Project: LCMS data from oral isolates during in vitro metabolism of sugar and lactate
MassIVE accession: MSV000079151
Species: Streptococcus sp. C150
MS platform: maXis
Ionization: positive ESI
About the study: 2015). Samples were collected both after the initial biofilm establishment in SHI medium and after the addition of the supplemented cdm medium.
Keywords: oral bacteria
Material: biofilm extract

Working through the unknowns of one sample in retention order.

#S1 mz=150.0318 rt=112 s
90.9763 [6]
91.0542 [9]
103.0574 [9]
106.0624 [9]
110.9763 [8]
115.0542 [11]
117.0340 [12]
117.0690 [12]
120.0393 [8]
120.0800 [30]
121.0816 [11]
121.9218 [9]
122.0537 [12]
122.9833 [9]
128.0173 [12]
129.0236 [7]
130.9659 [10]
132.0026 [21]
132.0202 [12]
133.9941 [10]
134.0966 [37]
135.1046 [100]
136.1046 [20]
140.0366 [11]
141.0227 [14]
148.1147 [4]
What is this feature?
Losses from the precursor: H2O to 132.0202. Formula: undetermined. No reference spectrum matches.

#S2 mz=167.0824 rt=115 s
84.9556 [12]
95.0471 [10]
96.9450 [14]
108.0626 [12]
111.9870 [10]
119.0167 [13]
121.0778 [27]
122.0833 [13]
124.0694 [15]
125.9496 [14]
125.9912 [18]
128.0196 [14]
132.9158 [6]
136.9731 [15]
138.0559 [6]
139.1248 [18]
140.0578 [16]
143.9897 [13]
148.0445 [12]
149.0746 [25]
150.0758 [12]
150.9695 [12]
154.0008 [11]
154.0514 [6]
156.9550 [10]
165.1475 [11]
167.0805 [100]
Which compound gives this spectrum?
Ion formula probably C8H11N2O2+. A better scan would help confirm this.

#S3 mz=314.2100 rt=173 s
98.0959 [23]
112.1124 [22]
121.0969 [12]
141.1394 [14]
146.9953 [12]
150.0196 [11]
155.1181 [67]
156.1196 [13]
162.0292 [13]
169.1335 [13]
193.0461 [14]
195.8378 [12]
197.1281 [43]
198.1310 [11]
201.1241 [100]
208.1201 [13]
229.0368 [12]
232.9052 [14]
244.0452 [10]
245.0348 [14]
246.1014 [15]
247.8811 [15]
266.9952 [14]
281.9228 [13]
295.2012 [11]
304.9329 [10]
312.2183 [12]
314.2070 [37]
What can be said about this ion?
Ion formula probably C15H28N3O4+. (p = 0.58).
Possible structures for C15H27N3O4 [M+H]+ (probability): CC(C)CC(N)C(=O)N1CCC(C(=O)NC(C)C(=O)O)CC1 (0.15) | something else (0.85)

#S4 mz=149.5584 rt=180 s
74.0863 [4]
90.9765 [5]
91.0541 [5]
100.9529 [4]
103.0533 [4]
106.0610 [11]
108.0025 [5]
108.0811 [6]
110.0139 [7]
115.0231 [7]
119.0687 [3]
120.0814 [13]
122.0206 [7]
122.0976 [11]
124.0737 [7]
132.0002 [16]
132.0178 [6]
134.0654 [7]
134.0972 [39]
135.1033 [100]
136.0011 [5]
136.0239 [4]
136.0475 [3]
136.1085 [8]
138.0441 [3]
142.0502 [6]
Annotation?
Formula: undetermined. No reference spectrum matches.

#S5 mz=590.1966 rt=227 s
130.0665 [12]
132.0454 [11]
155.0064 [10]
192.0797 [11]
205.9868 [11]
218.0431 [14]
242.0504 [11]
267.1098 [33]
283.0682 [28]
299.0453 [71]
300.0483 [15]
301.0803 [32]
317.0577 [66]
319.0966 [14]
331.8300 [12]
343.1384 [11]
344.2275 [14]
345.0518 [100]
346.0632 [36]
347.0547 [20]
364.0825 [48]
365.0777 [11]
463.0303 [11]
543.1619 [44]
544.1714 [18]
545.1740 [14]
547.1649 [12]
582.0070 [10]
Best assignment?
Losses from the precursor: CH3NO to 545.1740. Formula: undetermined. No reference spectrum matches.

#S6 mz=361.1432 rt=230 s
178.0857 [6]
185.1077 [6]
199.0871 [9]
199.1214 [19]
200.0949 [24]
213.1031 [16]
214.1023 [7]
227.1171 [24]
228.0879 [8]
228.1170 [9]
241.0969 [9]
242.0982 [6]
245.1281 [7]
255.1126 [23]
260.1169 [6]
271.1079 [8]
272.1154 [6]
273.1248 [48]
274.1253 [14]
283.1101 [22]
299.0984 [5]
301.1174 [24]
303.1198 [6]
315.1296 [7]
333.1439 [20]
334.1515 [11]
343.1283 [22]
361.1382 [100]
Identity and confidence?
Losses from the precursor: H2O to 343.1283, CO to 333.1439, C2H4O2 to 301.1174, C6H10O5 to 199.0871. Ion C18H21N2O6+, likely [M+H]+ of C18H20N2O6; structure open. (p = 0.82)

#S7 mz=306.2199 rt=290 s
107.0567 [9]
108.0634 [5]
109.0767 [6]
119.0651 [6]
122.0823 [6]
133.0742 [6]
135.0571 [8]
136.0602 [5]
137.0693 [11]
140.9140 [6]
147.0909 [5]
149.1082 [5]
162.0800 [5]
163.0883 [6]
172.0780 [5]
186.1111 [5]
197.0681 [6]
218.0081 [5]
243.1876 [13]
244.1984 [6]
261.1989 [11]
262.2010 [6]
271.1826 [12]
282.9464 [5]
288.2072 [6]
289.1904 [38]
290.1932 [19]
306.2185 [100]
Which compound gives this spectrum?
Losses from the precursor: NH3 to 289.1904, H2O to 288.2072, H2O + NH3 to 271.1826, CH3NO to 261.1989. Fragments with one fitting formula: 109.0767 C6H9N2+. Formula: undetermined. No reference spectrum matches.

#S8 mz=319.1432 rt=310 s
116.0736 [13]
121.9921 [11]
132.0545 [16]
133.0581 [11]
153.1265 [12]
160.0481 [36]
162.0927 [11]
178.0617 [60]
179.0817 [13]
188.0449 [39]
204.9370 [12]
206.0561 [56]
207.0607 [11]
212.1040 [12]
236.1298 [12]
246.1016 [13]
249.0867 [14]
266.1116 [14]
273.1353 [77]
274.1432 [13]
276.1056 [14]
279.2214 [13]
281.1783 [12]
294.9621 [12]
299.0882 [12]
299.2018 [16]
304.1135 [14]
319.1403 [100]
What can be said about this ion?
Losses from the precursor: CH2O2 to 273.1353. Candidate ion formulas, none certain: C15H19N4O4+, score 0.13. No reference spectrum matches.

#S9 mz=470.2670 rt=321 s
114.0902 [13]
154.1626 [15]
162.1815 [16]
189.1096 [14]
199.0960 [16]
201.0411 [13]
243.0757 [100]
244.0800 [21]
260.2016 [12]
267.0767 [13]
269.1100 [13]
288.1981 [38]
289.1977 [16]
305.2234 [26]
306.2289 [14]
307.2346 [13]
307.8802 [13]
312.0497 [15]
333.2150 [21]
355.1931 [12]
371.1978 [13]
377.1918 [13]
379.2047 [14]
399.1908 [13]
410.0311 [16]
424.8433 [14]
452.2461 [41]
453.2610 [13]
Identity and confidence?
Losses from the precursor: C3H9NO2 to 379.2047. Ion formula probably C26H36N3O5+. Another ion of the same compound would help confirm this. (p = 0.60)

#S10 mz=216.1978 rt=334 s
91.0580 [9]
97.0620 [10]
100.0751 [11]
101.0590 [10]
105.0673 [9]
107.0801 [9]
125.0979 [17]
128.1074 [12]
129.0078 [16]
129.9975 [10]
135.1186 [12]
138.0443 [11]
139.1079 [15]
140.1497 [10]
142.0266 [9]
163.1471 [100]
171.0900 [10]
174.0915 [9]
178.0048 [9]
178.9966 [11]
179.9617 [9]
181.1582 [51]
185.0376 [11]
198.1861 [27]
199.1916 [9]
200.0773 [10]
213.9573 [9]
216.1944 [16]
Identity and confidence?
Losses from the precursor: H2O to 198.1861, H2O + NH3 to 181.1582. Ion formula probably C12H26NO2+. (p = 0.89)

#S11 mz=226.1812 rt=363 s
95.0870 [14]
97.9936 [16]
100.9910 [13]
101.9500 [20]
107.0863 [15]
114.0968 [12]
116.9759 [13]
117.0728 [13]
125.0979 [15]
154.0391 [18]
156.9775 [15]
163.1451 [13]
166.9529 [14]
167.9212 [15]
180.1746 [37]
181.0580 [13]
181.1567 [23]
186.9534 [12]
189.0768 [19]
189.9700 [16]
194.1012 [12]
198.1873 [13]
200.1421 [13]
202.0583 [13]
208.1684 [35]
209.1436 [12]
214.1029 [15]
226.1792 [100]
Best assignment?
Losses from the precursor: H2O to 208.1684, CH3NO to 181.1567, CH2O2 to 180.1746. Ion formula probably C13H24NO2+. Much of the strong signal is not assigned to this ion.

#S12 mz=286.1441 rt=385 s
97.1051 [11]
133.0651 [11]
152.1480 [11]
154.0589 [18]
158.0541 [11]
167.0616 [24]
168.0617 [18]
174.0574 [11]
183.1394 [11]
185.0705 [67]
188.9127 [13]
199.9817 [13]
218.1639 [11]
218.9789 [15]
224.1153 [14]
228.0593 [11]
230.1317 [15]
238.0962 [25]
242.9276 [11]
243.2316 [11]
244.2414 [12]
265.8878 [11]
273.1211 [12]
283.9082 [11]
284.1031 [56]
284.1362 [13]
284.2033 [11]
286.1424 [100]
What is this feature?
Ion formula probably C15H21NNaO3+. Another ion of the same compound would help confirm this. Much of the strong signal is not assigned to this ion.

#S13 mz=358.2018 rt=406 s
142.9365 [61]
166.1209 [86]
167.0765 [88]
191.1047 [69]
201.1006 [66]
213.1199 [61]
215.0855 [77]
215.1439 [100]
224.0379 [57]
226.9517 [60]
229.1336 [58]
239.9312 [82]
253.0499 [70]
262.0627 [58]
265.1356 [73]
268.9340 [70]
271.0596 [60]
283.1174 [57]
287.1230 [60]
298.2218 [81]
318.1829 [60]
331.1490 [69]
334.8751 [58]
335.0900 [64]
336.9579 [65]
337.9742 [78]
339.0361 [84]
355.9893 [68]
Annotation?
Ion formula probably C21H28NO4+. Much of the strong signal is not assigned to this ion.

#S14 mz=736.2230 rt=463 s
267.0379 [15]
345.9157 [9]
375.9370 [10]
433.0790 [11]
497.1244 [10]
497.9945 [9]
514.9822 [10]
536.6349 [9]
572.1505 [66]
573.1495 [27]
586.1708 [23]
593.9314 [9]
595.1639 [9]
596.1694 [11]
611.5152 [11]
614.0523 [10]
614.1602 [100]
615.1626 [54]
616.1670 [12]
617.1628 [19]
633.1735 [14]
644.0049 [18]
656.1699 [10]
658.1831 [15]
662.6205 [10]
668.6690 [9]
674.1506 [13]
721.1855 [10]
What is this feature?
Candidate ion formulas, none certain: C37H38NO15+, score 0.09. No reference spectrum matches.

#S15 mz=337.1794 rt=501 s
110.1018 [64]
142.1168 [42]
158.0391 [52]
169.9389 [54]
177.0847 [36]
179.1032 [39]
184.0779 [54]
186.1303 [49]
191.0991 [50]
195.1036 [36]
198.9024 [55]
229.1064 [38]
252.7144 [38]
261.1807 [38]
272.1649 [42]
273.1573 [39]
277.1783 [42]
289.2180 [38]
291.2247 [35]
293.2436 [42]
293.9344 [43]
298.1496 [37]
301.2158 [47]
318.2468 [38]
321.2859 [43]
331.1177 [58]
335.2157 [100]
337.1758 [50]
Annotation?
Ion formula probably C20H26NaO3+. Another ion of the same compound would help confirm this. Much of the strong signal is not assigned to this ion.

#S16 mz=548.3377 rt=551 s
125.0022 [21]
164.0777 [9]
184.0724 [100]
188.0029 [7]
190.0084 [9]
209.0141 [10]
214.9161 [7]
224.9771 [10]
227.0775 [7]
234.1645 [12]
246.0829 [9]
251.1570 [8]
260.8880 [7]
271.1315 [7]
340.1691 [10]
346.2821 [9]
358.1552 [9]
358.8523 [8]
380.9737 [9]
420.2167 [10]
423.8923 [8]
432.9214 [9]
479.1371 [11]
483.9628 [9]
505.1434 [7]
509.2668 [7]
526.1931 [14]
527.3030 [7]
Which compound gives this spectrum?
Ion formula probably C27H51NO8P+. (p = 0.60).
Possible structures for C27H51NO8P [M]+ (probability): CIML D, CC1CCCCCCCCCCCCC(O)C2OC2C(OP(=O)(O)OCC[N+](C)(C)C)C=CC=C(O)O1 (0.14) | something else (0.86)

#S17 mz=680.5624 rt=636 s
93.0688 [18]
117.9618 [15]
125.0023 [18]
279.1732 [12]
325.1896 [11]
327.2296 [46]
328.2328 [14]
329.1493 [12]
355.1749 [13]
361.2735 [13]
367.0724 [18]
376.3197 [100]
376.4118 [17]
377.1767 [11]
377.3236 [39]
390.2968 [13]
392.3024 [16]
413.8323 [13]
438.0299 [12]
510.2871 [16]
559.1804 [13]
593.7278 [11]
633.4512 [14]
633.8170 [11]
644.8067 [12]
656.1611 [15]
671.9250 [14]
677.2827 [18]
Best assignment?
Candidate ion formulas, none certain: C37H79NO7P+, score 0.16. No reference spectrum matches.

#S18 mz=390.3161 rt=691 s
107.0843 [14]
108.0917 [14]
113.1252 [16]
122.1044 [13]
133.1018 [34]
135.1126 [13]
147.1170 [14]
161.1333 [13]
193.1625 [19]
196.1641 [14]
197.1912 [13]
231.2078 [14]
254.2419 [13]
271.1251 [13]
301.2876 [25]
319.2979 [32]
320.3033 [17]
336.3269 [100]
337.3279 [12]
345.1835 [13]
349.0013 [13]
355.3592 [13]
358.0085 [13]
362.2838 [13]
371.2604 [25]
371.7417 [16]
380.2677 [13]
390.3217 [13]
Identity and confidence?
Losses from the precursor: C2H4 to 362.2838. Fragments with one fitting formula: 147.1170 C11H15+. Formula: undetermined. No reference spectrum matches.

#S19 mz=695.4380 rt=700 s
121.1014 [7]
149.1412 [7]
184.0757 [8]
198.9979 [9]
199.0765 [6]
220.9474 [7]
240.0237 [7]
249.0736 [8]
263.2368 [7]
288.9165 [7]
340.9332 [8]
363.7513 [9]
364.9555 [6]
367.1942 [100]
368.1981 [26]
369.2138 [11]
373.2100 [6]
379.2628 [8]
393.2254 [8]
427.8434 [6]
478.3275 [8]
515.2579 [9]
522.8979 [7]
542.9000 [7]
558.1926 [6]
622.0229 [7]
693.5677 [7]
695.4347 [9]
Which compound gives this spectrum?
Fragments with one fitting formula: 149.1412 C5H17N4O+, 121.1014 C9H13+. Formula: undetermined. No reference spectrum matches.
